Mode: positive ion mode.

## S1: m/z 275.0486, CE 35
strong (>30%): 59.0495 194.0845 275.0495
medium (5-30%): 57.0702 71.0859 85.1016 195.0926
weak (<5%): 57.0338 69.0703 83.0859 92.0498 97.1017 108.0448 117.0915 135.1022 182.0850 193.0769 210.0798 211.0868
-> Ranked ion formulas (unconfirmed): C13H11N2O3S+, score 0.95. If right, neutral C13H10N2O3S, [M+H]+. Under C13H11N2O3S+: assigned ions: 211.0868 C13H11N2O+, 195.0926 C13H11N2+, 193.0769 C13H9N2+. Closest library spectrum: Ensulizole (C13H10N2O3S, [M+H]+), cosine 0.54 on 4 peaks; too weak to name it. The spectrum may be mixed. Retention time: 5.9 min.

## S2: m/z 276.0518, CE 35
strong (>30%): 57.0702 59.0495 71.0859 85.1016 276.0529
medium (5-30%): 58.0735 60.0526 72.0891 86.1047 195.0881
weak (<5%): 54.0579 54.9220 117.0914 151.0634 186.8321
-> By mass alone: 71.0859 C5H11+, 59.0495 C3H7O+, 57.0702 C4H9+. Formula: undetermined. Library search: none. The spectrum may be mixed. Retention time: 5.9 min.

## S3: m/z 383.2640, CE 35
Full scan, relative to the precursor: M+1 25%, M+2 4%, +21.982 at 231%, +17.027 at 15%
strong (>30%): 57.0338 [C3H5O+] 59.0494 [C3H7O+] 75.0443 [C3H7O2+] 80.9544 107.0265 110.8419 152.8112
-> Best ion formula, uncertain: C18H39O8+. Retention time: 8.6 min.
Ranked candidates for C18H38O8 [M+H]+: CC(O)COC(C)COCC(COCC(C)OC(C)CO)OCC(C)O: 43%; not listed: 57%

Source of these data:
Sample origin: Vibrio cholerae
Acquired on: Thermo Fusion Orbitrap
Sample: method: rp pos; strain: N16961 background; material: bacterial cells; factor: mutanat; sample source: Bacterial origin
Data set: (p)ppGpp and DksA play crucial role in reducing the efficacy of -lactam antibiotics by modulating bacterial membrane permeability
